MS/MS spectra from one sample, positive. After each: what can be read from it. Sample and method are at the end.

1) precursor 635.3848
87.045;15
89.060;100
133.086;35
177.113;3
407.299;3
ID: Likely HO-PEG14-OH, OCCOCCOCCOCCOCCOCCOCCOCCOCCOCCOCCOCCOCCOCCO (C28H58O15, [M+H]+). Confidence 0.82. Retention time: 606 s.
Fragment ions: 87.045 = C4H7O2+ | 89.060 = C4H9O2+ | 133.086 = C6H13O3+
Ranked candidates for C28H58O15 [M+H]+: 0.82 HO-PEG14-OH, OCCOCCOCCOCCOCCOCCOCCOCCOCCOCCOCCOCCOCCOCCO | 0.18 something else

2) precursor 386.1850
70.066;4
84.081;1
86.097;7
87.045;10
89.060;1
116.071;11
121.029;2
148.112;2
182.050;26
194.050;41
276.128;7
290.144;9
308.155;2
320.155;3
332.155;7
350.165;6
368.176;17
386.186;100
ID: Formula candidates: C15H32NO8S+, score 0.24; C15H34NO6P2+, score 0.13. Mass differences fit H2O to 368.176, 2 H2O to 350.165, 3 H2O to 332.155. Small ions: 148.112 C10H14N+, 116.071 C5H10NO2+, 87.045 C4H7O2+, 86.097 C5H12N+, 70.066 C4H8N+. Retention time: 606 s.

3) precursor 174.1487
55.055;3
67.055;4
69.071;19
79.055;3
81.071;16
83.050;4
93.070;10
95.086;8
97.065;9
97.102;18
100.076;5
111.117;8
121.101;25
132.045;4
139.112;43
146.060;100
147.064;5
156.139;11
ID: Tentative composition C9H20NO2+. Confidence 0.89. Retention time: 605 s.
Fragment ions: 69.071 = C5H9+ | 81.071 = C6H9+ (loss of C3H11NO2) | 83.050 = C5H7O+ (loss of C4H13NO) | 93.070 = C7H9+ (loss of C2H11NO2) | 95.086 = C7H11+ (loss of C2H9NO2) | 97.065 = C6H9O+ (loss of C3H11NO) | 97.102 = C7H13+ (loss of C2H7NO2) | 111.117 = C8H15+ (loss of CH5NO2) | 121.101 = C9H13+ (loss of 2 H2O + NH3) | 139.112 = C9H15O+ (loss of H2O + NH3) | 156.139 = C9H18NO+ (loss of H2O)
Ranked candidates: 0.10 -Nonanolactone, CCCCCC1CCC(=O)O1 as [M+NH4]+ | 0.08 3-hydroxynonanamide, CCCCCCC(O)CC(N)=O as [M+H]+ | 0.04 4-hexyloxetan-2-one, CCCCCCC1CC(=O)O1 as [M+NH4]+ | 0.78 something else

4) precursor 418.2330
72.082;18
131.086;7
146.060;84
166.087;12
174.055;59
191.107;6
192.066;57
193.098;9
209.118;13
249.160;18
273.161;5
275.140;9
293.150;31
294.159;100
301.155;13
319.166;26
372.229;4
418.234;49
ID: Tentative composition C22H32N3O5+. Confidence 0.59. Retention time: 605 s.
Fragment ions: 72.082 = C4H10N+ | 131.086 = C10H11+ | 146.060 = C9H8NO+ | 166.087 = C9H12NO2+ | 174.055 = C10H8NO2+ | 191.107 = C12H15O2+ | 192.066 = C10H10NO3+ | 193.098 = C10H13N2O2+ | 209.118 = C12H17O3+ | 249.160 = C14H21N2O2+ | 273.161 = C16H21N2O2+ | 275.140 = C15H19N2O3+ | 293.150 = C15H21N2O4+ | 294.159 = C15H22N2O4+• | 301.155 = C17H21N2O3+ | 319.166 = C17H23N2O4+ (loss of C5H9NO) | 372.229 = C21H30N3O3+ (loss of CH2O2) | 418.234 = C22H32N3O5+ (precursor)

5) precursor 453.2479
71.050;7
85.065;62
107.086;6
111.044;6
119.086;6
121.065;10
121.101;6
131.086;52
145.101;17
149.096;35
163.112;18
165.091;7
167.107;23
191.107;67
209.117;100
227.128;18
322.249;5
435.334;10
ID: Tentative composition C24H37O8+. Confidence 0.81. Retention time: 606 s.
Fragment ions: 71.050 = C4H7O+ | 85.065 = C5H9O+ | 107.086 = C8H11+ | 111.044 = C6H7O2+ | 119.086 = C9H11+ | 121.065 = C8H9O+ | 121.101 = C9H13+ | 131.086 = C10H11+ | 145.101 = C11H13+ | 149.096 = C10H13O+ | 163.112 = C11H15O+ | 165.091 = C10H13O2+ | 167.107 = C10H15O2+ | 191.107 = C12H15O2+ | 209.117 = C12H17O3+ | 227.128 = C12H19O4+

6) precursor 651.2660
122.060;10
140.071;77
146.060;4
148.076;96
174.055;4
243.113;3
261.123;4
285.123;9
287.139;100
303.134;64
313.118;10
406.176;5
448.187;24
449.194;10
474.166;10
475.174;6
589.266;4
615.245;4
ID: C33H39N4O10+; most likely C33H38N4O10 as [M+H]+. No structure assigned. Confidence 0.81. Retention time: 605 s.
Fragment ions: 122.060 = C7H8NO+ | 140.071 = C7H10NO2+ | 148.076 = C9H10NO+ | 174.055 = C10H8NO2+ | 285.123 = C16H17N2O3+ | 303.134 = C16H19N2O4+ | 313.118 = C17H17N2O4+ | 406.176 = C23H24N3O4+ | 448.187 = C25H26N3O5+ | 449.194 = C22H29N2O8+ | 474.166 = C26H24N3O6+ | 475.174 = C23H27N2O9+ | 615.245 = C33H35N4O8+ (loss of 2 H2O)

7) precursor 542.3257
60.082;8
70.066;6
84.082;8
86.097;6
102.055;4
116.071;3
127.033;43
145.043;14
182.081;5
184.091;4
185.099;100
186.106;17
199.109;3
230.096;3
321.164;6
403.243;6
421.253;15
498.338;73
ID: Mass differences fit CO2 to 498.338. Small ions: 86.097 C5H12N+, 84.082 C5H10N+, 70.066 C4H8N+, 60.082 C3H10N+. Retention time: 606 s.

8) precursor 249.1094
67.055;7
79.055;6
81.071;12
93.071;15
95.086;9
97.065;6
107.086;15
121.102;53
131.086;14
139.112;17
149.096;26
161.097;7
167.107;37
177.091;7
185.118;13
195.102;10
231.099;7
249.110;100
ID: [M+Na]+ of C12H18O4; best candidate, uncertain: 12-hydroxyjasmonic acid, O=C(O)CC1CCC(=O)C1CC=CCCO. This ion alone may not settle the call. Confidence 0.69. Retention time: 606 s.
Fragment ions: 67.055 = C5H7+ | 79.055 = C6H7+ | 81.071 = C6H9+ | 93.071 = C7H9+ | 95.086 = C7H11+ | 97.065 = C6H9O+ | 107.086 = C8H11+ | 121.102 = C9H13+ | 131.086 = C10H11+ | 139.112 = C9H15O+ | 149.096 = C10H13O+ | 161.097 = C11H13O+ (loss of CH5NaO3) | 167.107 = C10H15O2+ (loss of C2H3NaO2) | 177.091 = C11H13O2+ (loss of CH5NaO2) | 185.118 = C10H17O3+ (loss of C2HNaO) | 195.102 = C11H15O3+ (loss of CH3NaO) | 231.099 = C12H16NaO3+ (loss of H2O) | 249.110 = C12H18NaO4+ (precursor)

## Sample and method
Source: Mus musculus
Instrument: Q-Exactive
Study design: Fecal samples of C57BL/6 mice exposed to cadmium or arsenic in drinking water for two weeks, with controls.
Sample metadata: method: nanoLC Q-Exactive positive DDA; time: 2 weeks exposure; strain: C57BL/6; material: feces; medium: drinking water
Data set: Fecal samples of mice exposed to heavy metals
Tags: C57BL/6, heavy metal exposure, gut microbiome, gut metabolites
